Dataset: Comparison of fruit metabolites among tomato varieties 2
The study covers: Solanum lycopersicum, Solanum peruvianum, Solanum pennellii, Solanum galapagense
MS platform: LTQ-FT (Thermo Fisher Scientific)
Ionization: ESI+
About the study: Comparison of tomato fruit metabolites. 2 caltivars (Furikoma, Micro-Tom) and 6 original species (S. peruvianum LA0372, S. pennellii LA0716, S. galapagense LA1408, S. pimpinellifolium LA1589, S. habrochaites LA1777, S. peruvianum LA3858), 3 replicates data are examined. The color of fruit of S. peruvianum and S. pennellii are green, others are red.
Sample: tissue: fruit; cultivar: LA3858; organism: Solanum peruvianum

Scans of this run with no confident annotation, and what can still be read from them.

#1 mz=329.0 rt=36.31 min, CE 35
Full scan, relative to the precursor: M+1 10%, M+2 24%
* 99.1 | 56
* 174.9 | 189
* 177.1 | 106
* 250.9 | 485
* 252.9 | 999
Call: Reads as inorganic or metal-containing ion. Confidence 0.65.

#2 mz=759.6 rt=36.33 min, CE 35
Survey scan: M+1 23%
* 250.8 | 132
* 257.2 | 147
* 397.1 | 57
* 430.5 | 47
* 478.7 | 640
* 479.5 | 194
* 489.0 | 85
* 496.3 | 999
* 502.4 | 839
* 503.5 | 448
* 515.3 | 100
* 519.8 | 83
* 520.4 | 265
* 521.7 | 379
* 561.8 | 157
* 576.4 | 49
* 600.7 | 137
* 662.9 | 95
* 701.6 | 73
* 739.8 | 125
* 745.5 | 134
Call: Best ion formula, uncertain: C42H81NO8P+. The selected precursor is its M+1 isotope peak.

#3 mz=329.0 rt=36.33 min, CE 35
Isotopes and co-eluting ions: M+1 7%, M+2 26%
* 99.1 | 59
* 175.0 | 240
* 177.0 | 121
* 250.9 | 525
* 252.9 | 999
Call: Reads as inorganic or metal-containing ion. Confidence 0.80.

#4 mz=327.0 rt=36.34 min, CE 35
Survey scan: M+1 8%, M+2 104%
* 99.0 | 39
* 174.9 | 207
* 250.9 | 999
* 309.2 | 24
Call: Reads as inorganic or metal-containing ion. This scan alone may not settle the call. Confidence 0.78.

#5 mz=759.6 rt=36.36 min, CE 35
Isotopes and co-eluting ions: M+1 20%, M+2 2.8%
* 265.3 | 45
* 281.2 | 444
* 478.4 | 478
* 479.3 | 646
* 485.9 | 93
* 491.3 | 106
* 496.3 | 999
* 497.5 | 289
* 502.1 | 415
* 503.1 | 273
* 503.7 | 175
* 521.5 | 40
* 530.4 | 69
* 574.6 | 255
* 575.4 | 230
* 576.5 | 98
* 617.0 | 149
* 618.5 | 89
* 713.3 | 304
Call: Best ion formula, uncertain: C42H81NO8P+.

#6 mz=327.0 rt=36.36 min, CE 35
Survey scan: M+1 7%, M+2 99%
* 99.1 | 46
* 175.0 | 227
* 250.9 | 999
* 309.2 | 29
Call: Reads as inorganic or metal-containing ion. This scan alone may not settle the call. Confidence 0.78.

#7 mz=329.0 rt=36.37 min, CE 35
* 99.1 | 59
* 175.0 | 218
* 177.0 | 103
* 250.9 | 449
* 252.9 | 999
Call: Reads as inorganic or metal-containing ion. Confidence 0.80.

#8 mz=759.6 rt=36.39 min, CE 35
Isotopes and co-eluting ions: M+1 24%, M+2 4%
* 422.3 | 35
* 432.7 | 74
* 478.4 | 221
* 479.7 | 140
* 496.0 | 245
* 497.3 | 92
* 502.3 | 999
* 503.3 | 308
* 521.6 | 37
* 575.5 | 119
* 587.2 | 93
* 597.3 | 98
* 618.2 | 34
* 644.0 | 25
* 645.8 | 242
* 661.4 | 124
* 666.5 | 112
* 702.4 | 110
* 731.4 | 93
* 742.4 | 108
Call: Best ion formula, uncertain: C42H81NO8P+.

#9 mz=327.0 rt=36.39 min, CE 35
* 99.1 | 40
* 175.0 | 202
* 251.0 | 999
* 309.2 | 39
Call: Reads as inorganic or metal-containing ion. This scan alone may not settle the call. Confidence 0.78.

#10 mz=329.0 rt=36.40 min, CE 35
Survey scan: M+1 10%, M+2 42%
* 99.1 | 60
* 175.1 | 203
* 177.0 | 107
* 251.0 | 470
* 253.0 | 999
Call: Reads as inorganic or metal-containing ion. This scan alone may not settle the call. Confidence 0.78.

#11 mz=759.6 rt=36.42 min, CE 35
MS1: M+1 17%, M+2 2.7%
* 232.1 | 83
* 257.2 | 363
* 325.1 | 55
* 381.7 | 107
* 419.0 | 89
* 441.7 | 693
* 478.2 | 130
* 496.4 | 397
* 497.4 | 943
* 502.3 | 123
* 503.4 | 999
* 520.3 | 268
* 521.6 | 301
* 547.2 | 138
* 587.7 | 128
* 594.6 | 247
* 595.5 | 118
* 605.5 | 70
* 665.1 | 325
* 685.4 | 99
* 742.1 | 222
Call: Best ion formula, uncertain: C42H81NO8P+. The selected precursor is its M+1 isotope peak.

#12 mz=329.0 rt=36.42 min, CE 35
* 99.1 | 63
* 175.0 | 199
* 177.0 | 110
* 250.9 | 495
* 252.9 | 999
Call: Reads as inorganic or metal-containing ion. Confidence 0.65.

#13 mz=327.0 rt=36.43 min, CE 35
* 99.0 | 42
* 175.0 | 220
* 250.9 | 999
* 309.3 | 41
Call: Reads as inorganic or metal-containing ion. This scan alone may not settle the call. Confidence 0.77.

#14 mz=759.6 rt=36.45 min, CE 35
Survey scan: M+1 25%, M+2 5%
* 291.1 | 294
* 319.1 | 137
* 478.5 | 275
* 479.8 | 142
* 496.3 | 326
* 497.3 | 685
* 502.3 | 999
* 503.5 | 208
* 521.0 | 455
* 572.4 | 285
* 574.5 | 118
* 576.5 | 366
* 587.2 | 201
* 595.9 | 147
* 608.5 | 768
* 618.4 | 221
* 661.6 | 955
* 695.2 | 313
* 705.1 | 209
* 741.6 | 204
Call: Best ion formula, uncertain: C42H81NO8P+.

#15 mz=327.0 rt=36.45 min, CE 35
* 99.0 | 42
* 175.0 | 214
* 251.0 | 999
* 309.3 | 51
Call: Reads as inorganic or metal-containing ion. This scan alone may not settle the call. Confidence 0.78.

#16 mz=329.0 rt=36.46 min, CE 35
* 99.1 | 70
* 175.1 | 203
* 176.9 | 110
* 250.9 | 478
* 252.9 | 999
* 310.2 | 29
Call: Reads as inorganic or metal-containing ion. This scan alone may not settle the call. Confidence 0.78.
